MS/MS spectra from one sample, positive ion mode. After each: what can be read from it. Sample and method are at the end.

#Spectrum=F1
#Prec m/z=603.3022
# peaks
[438.2374,767] "C25H32N3O4+"
[387.1571,511]
[352.1241,632]
[342.1707,1278] "C20H24NO4+"
[341.1725,2450]
[335.1336,582]
[323.1633,597] "C21H23O3+"
[314.1703,1108] "C14H24N3O5+"
[313.1740,9999] "C15H25N2O5+"
[295.1661,1548] "C15H23N2O4+"
[285.2016,504]
[279.2286,732] "C13H31N2O4+"
[271.2044,504] "C19H27O+"
[264.1486,674] "C17H18N3+"
[263.1399,2563] "C14H19N2O3+"
[252.1622,554]
[251.1403,781]
[245.1652,575] "C15H21N2O+"
[243.1713,497] "C12H23N2O3+"
[228.0836,2167]
[227.0993,2939]
[213.1310,554]
[210.0824,618]
[204.1033,554]
[200.0907,2763] "C9H14NO4+"
[195.1078,674] "C5H15N4O4+"
[192.0625,611]
[191.1086,511]
[184.0362,590]
[177.0552,1719] "C10H9O3+"
[161.1303,504]
[147.0428,497]
[132.1046,867]
[129.1026,937] "C6H13N2O+"
[120.0809,1534] "C8H10N+"
[107.0833,518]
//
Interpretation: C30H43N4O9+; most likely C30H42N4O9 as [M+H]+. No structure assigned. This scan alone may not settle the call. Retention 4.5 min.

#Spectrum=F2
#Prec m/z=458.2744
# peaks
[389.2506,5234] "C20H37O7+ loss of C3H3NO"
[326.2305,1387] "C18H32NO4+"
[308.2159,1153]
[277.1127,1097]
[244.1642,1597]
[244.1284,1024]
[235.1023,1476]
[226.1176,2419]
[217.1001,1266] "C17H13+"
[215.1431,1653] "C15H19O+"
[210.0929,1105]
[209.0892,1733]
[208.1214,1435]
[207.1143,5634]
[177.1277,5248] "C12H17O+"
[159.1156,2895]
[153.1288,1467]
[149.1329,5497] "C11H17+"
[148.0602,2040]
[145.1005,1105] "C11H13+"
[144.0814,1032]
[135.1163,4314] "C10H15+"
[133.0996,1677]
[132.1022,9999]
[130.0839,1476]
[130.0497,3613]
[129.1031,3340]
[129.0624,1032]
[120.0791,8900]
[119.0874,1290]
[111.0806,1145] "C7H11O+"
[109.0796,1040]
[107.0858,1282] "C8H11+"
[93.0692,1992] "C7H9+"
[86.0975,3169]
[84.0423,1137]
//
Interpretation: Best ion formula, uncertain: C23H40NO8+. Retention 4.7 min.

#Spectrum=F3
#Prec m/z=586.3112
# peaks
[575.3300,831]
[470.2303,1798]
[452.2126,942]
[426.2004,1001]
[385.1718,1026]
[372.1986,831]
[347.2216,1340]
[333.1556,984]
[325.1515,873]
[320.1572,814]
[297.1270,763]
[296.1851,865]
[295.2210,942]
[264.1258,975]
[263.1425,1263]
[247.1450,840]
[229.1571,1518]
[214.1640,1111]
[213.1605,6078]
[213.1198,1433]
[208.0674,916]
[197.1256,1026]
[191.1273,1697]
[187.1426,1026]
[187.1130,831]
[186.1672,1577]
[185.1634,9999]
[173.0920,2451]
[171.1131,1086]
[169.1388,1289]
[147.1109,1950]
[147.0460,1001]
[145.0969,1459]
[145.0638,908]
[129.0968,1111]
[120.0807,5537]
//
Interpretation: Small ions: 145.0969 C6H13N2O2+, 120.0807 C8H10N+. Retention 4.4 min.

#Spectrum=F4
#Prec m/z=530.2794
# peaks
[515.2954,925]
[514.2534,876]
[468.2563,1262] "C24H38NO8+ loss of C2H6S"
[404.2916,1483] "C25H40O4+•"
[388.2632,1387]
[387.2490,9662]
[387.2123,1050]
[305.1911,790]
[299.0952,1329] "C14H19O5S+"
[287.2315,819]
[271.1768,809]
[235.1331,963] "C14H19O3+"
[208.0628,1011] "C7H14NO4S+"
[197.0430,1021]
[189.1256,906]
[188.1459,1108] "C10H22NS+"
[183.1520,1059]
[179.1066,809] "C11H15O2+"
[179.0340,9999] "C9H7O4+"
[178.9995,799]
[177.0535,1975] "C10H9O3+"
[175.1162,1272]
[175.0402,1079]
[173.1330,1031] "C13H17+"
[167.0747,1522]
[163.1093,1021]
[156.0788,1243]
[155.0842,1059]
[143.0827,828]
[132.1010,954]
[126.0226,3276]
[125.0937,809]
[120.0810,2438]
[103.0528,799]
[95.0840,1204]
[86.0951,1378]
//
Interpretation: Best ion formula, uncertain: C26H44NO8S+. This scan alone may not settle the call. Retention 4.4 min.

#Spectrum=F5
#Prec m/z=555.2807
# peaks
[553.1876,814]
[486.3430,915]
[375.2615,641]
[366.2083,892]
[361.1679,868] "C26H21N2+"
[355.2628,767] "C24H35O2+"
[342.2078,790]
[276.1265,767]
[260.1669,633]
[256.1621,1119]
[251.1775,727]
[248.1438,939] "C18H18N+"
[247.1411,1267]
[237.1571,774]
[231.1116,9999] "C13H15N2O2+"
[227.1025,1682] "C10H15N2O4+"
[201.1214,641]
[197.1300,626]
[197.1065,743] "C13H13N2+"
[187.1446,743] "C9H19N2O2+"
[185.1266,657]
[180.0650,1135] "C9H10NO3+"
[169.1313,790]
[163.0581,814]
[162.0552,8310] "C9H8NO2+"
[161.1322,1510] "C12H17+"
[147.1187,1048]
[136.0786,876]
[134.0560,829] "C3H8N3O3+"
[133.1026,743]
[129.1016,657] "C6H13N2O+"
[121.0832,633]
[120.0826,4570]
[116.0692,2956]
[109.0963,673]
[105.0710,720]
//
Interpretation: C29H39N4O7+; most likely C29H38N4O7 as [M+H]+. No structure assigned. This scan alone may not settle the call. Retention 4.8 min.
Chance of each structure for C29H38N4O7 [M+H]+: CC(C)CC(N)C(=O)NC(C(=O)NC(Cc1ccccc1)C(=O)N1CCCC1C(=O)O)C(O)c1ccc(O)cc1 (in silico): 0.10 | not listed: 0.90

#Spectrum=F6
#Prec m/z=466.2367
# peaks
[325.1012,1095]
[307.1993,986]
[280.1729,1163] "C16H26NOS+"
[279.1700,1550] "C15H23N2O3+"
[277.2191,784]
[274.0272,775]
[267.1823,775]
[236.1506,800]
[228.0499,1407]
[226.1642,1769]
[225.1578,9999]
[215.1407,1129] "C13H17N3+•"
[209.1284,926] "C11H17N2O2+"
[195.1177,775]
[182.1390,1929]
[181.1334,9789] "C10H17N2O+"
[177.0608,775]
[173.0991,859] "C9H17OS+"
[172.1119,1078] "C12H14N+"
[169.1344,2427]
[167.0918,910] "C6H15O5+"
[159.0909,1643] "C10H11N2+"
[145.0975,775] "C6H13N2O2+"
[144.0471,1070] "C6H10NOS+"
[141.1385,868] "C8H17N2+"
[133.1030,969]
[126.0224,910] "C2H8NO3S+"
[124.1126,1643] "C8H14N+"
[123.1180,994]
[120.0803,1483] "C8H10N+"
[118.0868,1045] "C5H12NO2+"
[113.0786,859]
[112.0762,1457] "C6H10NO+"
[110.0668,1559]
[109.0952,944]
[96.0457,969]
//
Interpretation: C23H36N3O5S+; most likely C23H35N3O5S as [M+H]+. No structure assigned. This scan alone may not settle the call. Retention 4.8 min.

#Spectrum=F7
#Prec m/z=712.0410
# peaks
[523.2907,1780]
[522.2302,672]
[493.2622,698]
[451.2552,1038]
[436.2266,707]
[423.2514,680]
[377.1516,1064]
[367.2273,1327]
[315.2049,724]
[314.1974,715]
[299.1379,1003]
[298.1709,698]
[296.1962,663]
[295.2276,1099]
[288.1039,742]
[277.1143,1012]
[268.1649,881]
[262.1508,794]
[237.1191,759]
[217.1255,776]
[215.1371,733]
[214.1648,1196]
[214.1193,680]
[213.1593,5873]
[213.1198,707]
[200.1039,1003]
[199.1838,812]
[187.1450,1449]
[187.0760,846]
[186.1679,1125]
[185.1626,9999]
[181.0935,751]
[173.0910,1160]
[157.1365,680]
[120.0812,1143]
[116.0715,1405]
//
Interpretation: Small ions: 173.0910 C7H13N2O3+, 120.0812 C8H10N+. Retention 4.8 min.

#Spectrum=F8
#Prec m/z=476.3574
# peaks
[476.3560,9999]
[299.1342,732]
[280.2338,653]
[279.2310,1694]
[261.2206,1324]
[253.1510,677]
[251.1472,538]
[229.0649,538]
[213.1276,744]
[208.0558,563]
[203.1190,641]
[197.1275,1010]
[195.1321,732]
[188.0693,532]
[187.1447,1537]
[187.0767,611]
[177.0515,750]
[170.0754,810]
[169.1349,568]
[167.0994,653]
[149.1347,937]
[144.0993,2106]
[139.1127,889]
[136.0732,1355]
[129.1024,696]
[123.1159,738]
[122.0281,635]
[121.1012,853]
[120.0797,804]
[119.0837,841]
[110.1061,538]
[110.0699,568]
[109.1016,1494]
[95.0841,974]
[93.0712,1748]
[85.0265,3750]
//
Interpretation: Small ions: 129.1024 C6H13N2O+, 123.1159 C9H15+, 121.1012 C9H13+, 120.0797 C8H10N+, 109.1016 C8H13+. Retention 4.5 min.

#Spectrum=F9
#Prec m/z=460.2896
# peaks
[295.2313,1012]
[290.1643,927]
[277.2245,1892]
[267.0949,908]
[249.2256,776]
[242.2046,748]
[237.1187,795]
[229.1275,729]
[211.1499,927]
[205.1598,1097]
[198.1103,757]
[182.0707,842]
[179.0626,767]
[177.1290,1240]
[175.1417,946]
[175.0874,738]
[173.1289,1286]
[165.1235,1173]
[165.0951,832]
[159.1170,1135] "C12H15+"
[156.0737,757]
[153.1272,975] "C10H17O+"
[149.1304,956]
[149.0990,795]
[148.1193,814]
[148.0600,4126] "C5H10NO4+"
[139.0634,729]
[135.1165,1428] "C10H15+"
[130.0498,9999] "C5H8NO3+"
[120.0789,1579]
[110.0741,956]
[107.0885,851]
[107.0725,738]
[102.0551,2167] "C4H8NO2+"
[84.0801,814] "C5H10N+"
[84.0439,5087] "C4H6NO+"
//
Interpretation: Best ion formula, uncertain: C23H42NO8+. Retention 4.5 min.

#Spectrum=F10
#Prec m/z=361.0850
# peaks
[230.0452,325]
[229.0506,1040]
[228.0477,9999] "C13H10NOS+"
[194.0574,461]
[183.0629,341]
[182.0582,1526]
[166.0650,323]
//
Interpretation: C17H17N2O5S+; most likely C17H16N2O5S as [M+H]+. No structure assigned. Retention 4.6 min.

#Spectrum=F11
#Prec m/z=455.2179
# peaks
[425.1809,276]
[350.1683,339]
[324.1930,306]
[320.0698,348]
[305.1378,302]
[288.2018,285]
[284.1571,276]
[283.1085,268]
[279.1603,385]
[269.1616,276]
[251.1183,297]
[240.0403,289]
[221.1446,306]
[194.1234,456]
[193.1182,804] "C7H17N2O4+"
[184.1226,348]
[178.0611,1102]
[177.0554,9999] "C10H9O3+"
[176.9815,285]
[176.9554,314]
[157.1051,427]
[156.0784,620]
[155.0826,268]
[151.0921,327]
[149.0562,540] "C4H9N2O4+"
[147.0336,410]
[145.1418,339]
[145.0302,3427]
[144.9917,318]
[135.0822,394]
[130.0477,624]
[120.0846,335]
[117.0354,624]
[110.0727,553]
[105.0740,289]
[86.0942,599]
//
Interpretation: C25H31N2O6+; most likely C25H30N2O6 as [M+H]+. No structure assigned. This scan alone may not settle the call. Retention 4.5 min.
Chance of each structure for C25H30N2O6 [M+H]+: COc1cc(C=CC(=O)CC(=O)C=Cc2ccc(OCCN)c(OC)c2)ccc1OCCN: 0.07 | COc1cc(C=CC(=O)N(C)CCCN(C)C(=O)C=Cc2ccc(O)c(OC)c2)ccc1O: 0.03 | not listed: 0.90

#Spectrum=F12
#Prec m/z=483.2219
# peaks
[446.2816,258]
[419.2645,255]
[412.2742,241]
[372.1946,260]
[309.1031,342]
[291.0818,247]
[290.1967,312]
[289.1761,715]
[283.1140,241]
[271.1710,751]
[247.0941,581]
[217.0834,1413]
[205.1151,233]
[203.1054,320]
[201.1618,222]
[195.0779,247]
[192.1095,411]
[191.1067,1526] "C12H15O2+"
[189.0909,605] "C12H13O2+"
[184.0700,312]
[178.0930,274]
[177.0918,567]
[177.0544,373]
[176.0803,269]
[175.0759,1222] "C11H11O2+"
[170.1069,230]
[152.0751,1227]
[151.0750,9999] "C9H11O2+"
[150.0679,293]
[149.0930,222]
[136.0801,241]
[129.1003,238]
[126.0204,236]
[116.0725,247]
[110.0718,345]
[93.0638,299]
//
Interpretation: Best ion formula, uncertain: C24H35O10+. This ion alone may not settle the call. Retention 4.8 min.

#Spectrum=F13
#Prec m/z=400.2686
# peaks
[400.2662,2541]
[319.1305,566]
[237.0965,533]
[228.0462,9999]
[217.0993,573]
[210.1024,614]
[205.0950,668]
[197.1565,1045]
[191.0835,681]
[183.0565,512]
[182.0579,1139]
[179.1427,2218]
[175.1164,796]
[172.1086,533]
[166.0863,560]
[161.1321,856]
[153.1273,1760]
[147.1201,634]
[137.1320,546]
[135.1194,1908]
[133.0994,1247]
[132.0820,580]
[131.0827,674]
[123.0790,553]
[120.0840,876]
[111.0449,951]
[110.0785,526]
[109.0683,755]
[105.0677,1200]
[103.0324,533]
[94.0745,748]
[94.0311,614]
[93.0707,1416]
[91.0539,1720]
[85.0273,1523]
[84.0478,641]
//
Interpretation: Best ion formula, uncertain: C21H38NO6+. Much of the strong signal is not assigned to this ion. Retention 4.8 min.

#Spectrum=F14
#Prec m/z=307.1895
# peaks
[288.1440,420]
[203.1038,464]
[192.0979,449]
[179.0790,457]
[170.0365,545]
[165.0839,479]
[163.1065,597]
[152.0809,936]
[151.0748,9999] "C9H11O2+"
[151.0448,442]
[135.0795,685] "C9H11O+"
[129.0997,435]
[124.0846,958]
[123.0807,4804] "C8H11O+"
[119.0632,494]
[110.0738,633]
[108.0555,973]
[95.0848,2262] "C7H11+"
[95.0634,479]
[94.0502,523]
//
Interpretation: C18H27O4+; most likely C18H26O4 as [M+H]+. No structure assigned. This scan alone may not settle the call. Retention 4.8 min.
Chance of each structure for C18H26O4 [M+H]+: 5'-Carboxy-gamma-chromanol, Cc1c(O)cc2c(c1C)OC(C)(CCCC(C)C(=O)O)CC2: 0.31 | not listed: 0.69

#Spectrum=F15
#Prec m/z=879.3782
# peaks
[879.3721,878] "precursor"
[703.3252,330]
[690.3579,244]
[617.2256,492]
[616.2405,1180]
[615.2348,3715]
[587.2383,852] "C33H35N2O8+"
[566.2233,223]
[465.1627,346]
[465.1224,258]
[441.1867,226]
[440.1848,1171]
[439.1860,4143] "C24H27N2O6+"
[431.1655,251]
[422.1689,235]
[421.1856,255]
[412.1978,289]
[411.1809,1330]
[341.1177,305]
[326.2343,554]
[324.0984,299]
[323.0907,1582]
[309.1784,237]
[291.0627,217]
[265.1539,740] "C14H21N2O3+"
[248.1256,287]
[246.1488,237]
[229.1537,239]
[226.1316,219]
[213.1255,273]
[178.0535,1158]
[177.0547,9999] "C10H9O3+"
[177.0183,349]
[173.1264,264]
[145.0274,417] "C9H5O2+"
[130.0665,230]
//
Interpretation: C48H55N4O12+; most likely C48H54N4O12 as [M+H]+. No structure assigned. Retention 4.7 min.

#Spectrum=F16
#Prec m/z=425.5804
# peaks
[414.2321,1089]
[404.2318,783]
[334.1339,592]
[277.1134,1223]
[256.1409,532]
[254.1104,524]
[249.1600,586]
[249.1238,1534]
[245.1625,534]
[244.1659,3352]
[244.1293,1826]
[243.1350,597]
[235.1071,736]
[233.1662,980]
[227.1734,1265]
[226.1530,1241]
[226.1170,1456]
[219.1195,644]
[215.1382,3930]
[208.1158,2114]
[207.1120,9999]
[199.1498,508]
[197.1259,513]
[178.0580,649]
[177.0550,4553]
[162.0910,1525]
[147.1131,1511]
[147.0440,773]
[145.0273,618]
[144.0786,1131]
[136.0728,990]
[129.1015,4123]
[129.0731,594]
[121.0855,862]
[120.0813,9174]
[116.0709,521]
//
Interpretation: Small ions: 120.0813 C8H10N+, 116.0709 C5H10NO2+. Retention 4.5 min.

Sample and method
Organism or sample type: Mus musculus
MS platform: maXis
Health: healthy
Treatment: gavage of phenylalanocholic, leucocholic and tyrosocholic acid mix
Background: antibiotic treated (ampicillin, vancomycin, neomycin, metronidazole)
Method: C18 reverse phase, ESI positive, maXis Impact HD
Material: caecum
Extract: methanol-water (7:3)
Study: Antibiotic Mice All Tissue
